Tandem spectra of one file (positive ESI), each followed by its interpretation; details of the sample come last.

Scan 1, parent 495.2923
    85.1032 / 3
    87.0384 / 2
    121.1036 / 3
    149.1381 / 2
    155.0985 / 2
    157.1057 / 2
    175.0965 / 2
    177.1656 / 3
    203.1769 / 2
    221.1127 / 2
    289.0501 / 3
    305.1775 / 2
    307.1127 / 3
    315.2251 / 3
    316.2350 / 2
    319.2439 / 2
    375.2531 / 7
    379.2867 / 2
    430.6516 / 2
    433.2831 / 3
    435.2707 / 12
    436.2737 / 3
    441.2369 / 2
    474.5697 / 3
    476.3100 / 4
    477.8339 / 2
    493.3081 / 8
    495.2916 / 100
Best ion formula, uncertain: C25H44NaO8+. A better scan would help confirm this. tR 6.7 min.

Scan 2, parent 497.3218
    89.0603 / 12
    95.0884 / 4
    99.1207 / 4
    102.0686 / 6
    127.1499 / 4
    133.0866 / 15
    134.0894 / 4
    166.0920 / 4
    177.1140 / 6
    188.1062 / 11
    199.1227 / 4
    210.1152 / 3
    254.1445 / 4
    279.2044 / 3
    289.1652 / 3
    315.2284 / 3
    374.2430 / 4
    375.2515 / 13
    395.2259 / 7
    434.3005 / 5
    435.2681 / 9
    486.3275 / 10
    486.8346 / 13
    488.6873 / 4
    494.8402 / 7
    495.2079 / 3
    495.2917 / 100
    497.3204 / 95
Small ions: 133.0866 C6H13O3+, 89.0603 C4H9O2+. tR 6.8 min.

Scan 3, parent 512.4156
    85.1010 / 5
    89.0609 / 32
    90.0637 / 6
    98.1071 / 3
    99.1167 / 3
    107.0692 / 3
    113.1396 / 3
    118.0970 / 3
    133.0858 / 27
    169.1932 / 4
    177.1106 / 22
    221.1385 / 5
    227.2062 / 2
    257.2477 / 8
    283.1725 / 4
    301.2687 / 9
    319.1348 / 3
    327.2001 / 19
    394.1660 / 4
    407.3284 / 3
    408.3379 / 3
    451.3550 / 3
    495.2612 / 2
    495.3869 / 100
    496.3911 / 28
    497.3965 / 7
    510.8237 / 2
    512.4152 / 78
Best ion formula, uncertain: C26H58NO8+. A better scan would help confirm this. (p = 0.72). tR 6.6 min.
Structure candidates for C26H54O8 [M+NH4]+, most likely first: Dodecylheptaglycol, CCCCCCCCCCCCOCCOCCOCCOCCOCCOCCOCCO (0.24) | other (0.76)
Fragment ions: 85.1010 = C6H13+ | 133.0858 = C6H13O3+ | 221.1385 = C10H21O5+ | 257.2477 = C16H33O2+ | 327.2001 = C14H31O8+ | 495.3869 = C26H55O8+ | 512.4152 = C26H58NO8+ precursor

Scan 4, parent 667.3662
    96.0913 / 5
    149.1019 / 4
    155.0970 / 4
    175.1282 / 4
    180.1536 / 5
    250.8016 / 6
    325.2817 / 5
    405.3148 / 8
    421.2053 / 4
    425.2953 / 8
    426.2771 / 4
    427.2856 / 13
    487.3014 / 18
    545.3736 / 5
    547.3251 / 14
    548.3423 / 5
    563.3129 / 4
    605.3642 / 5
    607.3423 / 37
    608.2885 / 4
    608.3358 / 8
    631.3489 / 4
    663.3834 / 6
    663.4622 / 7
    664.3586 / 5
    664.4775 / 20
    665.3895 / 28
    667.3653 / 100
Mass differences fit C2H4O2 to 607.3423, C6H12O6 to 487.3014. tR 6.7 min.

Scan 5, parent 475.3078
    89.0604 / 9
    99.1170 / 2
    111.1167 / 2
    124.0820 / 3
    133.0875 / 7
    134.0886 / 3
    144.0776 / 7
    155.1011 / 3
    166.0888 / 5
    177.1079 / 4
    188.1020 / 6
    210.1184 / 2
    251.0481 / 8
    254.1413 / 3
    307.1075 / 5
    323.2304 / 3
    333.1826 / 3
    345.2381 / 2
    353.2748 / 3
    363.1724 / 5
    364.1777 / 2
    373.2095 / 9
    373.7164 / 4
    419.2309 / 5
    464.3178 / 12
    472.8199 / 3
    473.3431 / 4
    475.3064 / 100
Small ions: 111.1167 C8H15+, 99.1170 C7H15+, 89.0604 C4H9O2+. Often a marker: 89.0604 (polyethylene glycol unit); isomers are possible. tR 6.8 min.

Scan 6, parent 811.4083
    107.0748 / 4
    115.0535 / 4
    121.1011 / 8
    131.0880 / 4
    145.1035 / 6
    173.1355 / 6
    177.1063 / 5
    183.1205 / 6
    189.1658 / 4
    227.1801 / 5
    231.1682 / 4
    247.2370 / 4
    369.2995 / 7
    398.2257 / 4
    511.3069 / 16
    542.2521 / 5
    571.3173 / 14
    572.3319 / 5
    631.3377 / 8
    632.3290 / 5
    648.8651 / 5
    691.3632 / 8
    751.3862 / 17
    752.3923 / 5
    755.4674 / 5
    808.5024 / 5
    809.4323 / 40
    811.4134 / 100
Mass differences fit C2H4O2 to 751.3862. Small ions: 121.1011 C9H13+, 115.0535 C9H7+. tR 6.7 min.

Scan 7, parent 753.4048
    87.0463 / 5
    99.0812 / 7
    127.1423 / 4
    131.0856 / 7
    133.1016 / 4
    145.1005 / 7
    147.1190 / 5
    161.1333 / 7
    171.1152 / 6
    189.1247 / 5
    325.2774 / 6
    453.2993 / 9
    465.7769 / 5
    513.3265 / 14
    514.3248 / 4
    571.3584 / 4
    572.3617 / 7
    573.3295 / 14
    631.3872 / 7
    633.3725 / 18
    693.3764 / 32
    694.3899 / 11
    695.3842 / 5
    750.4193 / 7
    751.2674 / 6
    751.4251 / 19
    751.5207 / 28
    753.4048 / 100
Small ions: 145.1005 C11H13+, 133.1016 C10H13+, 131.0856 C10H11+, 99.0812 C6H11O+. tR 6.7 min.

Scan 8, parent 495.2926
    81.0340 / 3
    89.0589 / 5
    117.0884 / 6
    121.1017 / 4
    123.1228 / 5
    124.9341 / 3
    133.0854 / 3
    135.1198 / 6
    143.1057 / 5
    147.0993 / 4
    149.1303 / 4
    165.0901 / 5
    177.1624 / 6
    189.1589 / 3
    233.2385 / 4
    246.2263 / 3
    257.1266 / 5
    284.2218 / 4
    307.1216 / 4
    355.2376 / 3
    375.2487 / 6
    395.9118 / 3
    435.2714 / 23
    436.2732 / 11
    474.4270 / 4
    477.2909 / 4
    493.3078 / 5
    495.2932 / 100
Best ion formula, uncertain: C25H44NaO8+. tR 6.7 min.

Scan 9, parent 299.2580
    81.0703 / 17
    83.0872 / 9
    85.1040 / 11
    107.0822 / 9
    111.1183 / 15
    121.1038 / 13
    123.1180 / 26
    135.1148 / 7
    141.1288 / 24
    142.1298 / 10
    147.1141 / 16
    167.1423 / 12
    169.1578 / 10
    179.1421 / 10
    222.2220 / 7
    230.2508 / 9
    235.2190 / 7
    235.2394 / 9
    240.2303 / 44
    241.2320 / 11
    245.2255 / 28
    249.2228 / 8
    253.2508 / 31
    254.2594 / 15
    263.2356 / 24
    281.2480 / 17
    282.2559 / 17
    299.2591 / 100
The ion is C18H35O3+. tR 6.7 min.

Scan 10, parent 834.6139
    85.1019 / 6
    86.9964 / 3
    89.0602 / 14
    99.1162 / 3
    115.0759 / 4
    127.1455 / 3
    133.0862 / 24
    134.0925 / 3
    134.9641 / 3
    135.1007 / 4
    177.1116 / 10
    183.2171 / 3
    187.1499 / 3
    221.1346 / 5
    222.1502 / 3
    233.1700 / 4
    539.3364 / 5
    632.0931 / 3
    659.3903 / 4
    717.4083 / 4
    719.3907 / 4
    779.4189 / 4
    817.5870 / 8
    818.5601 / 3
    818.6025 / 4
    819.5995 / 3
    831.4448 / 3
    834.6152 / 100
C41H88NO15+; most likely C41H84O15 as [M+NH4]+. No structure assigned. Likely class: Organooxygen compounds. (p = 0.74). tR 6.8 min.
Structure candidates for C41H84O15 [M+NH4]+, most likely first: CCCCCCCCCCCCCOCCOCCOCCOCCOCCOCCOCCOCCOCCOCCOCCOCCOCCOCCO (0.45) | CC(C)CCCCCCCCCCOCCOCCOCCOCCOCCOCCOCCOCCOCCOCCOCCOCCOCCOCCO (0.03) | other (0.52)
Fragment ions: 85.1019 = C6H13+ | 89.0602 = C4H9O2+ | 99.1162 = C7H15+ | 115.0759 = C6H11O2+ | 133.0862 = C6H13O3+ | 135.1007 = C6H15O3+ | 177.1116 = C8H17O4+ | 817.5870 = C41H85O15+ | 834.6152 = C41H88NO15+ precursor

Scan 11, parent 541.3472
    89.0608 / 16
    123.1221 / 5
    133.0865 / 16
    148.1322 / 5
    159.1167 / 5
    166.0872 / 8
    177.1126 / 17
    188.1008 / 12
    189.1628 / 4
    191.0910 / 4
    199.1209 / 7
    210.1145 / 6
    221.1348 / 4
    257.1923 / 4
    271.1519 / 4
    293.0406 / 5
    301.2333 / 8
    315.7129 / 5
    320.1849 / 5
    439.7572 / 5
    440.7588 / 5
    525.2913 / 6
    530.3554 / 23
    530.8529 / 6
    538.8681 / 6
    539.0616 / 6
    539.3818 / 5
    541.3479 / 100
Small ions: 159.1167 C12H15+, 148.1322 C7H18NO2+, 133.0865 C6H13O3+. Often a marker: 133.0865 (polyethylene glycol unit); isomers are possible. tR 6.7 min.

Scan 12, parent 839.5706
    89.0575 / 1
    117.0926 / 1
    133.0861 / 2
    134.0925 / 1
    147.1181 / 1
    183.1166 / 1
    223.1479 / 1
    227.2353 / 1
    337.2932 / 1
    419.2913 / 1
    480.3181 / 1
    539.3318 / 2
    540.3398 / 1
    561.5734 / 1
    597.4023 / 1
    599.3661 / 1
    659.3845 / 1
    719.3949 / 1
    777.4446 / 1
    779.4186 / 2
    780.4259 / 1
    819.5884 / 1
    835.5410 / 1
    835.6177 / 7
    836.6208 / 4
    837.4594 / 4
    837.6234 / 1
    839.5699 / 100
Best ion formula, uncertain: C41H84NaO15+. Another ion of the same compound would help confirm this. tR 6.8 min.

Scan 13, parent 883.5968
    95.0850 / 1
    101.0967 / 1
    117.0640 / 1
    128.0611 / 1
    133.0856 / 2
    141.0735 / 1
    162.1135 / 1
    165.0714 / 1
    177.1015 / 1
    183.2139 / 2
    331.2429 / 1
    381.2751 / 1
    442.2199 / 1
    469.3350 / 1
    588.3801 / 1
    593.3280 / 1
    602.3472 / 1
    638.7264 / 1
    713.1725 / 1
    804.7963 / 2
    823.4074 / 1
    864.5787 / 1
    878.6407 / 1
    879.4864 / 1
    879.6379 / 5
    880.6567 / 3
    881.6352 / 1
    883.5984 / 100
Best ion formula, uncertain: C43H88NaO16+. Another ion of the same compound would help confirm this. tR 6.8 min.

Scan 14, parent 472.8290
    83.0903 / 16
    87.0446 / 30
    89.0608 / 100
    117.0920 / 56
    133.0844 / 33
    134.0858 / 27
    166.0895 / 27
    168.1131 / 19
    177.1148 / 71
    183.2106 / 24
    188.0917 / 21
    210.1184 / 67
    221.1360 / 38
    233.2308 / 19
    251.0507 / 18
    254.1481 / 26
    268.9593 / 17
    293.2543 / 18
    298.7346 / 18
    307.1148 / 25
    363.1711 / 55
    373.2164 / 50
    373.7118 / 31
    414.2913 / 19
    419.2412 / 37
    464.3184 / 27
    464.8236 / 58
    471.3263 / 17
Small ions: 87.0446 C4H7O2+. tR 6.8 min.

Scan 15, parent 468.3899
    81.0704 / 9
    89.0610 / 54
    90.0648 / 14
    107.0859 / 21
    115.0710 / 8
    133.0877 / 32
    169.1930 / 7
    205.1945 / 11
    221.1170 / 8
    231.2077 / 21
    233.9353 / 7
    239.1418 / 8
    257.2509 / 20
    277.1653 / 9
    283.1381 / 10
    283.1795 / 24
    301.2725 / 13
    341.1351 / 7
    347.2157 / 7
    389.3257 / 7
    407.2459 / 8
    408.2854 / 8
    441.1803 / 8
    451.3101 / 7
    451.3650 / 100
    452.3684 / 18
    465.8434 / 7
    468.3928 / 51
Small ions: 107.0859 C8H11+, 81.0704 C6H9+. tR 6.7 min.

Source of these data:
Sample origin: Homo sapiens
Acquired on: maXis
Study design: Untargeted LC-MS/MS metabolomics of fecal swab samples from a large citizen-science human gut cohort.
Run details: material: feces; clinical group: healthy; extract: 90% ethanol, resuspended in 50% methanol
Data set: AmericanGut3K dataset
Repository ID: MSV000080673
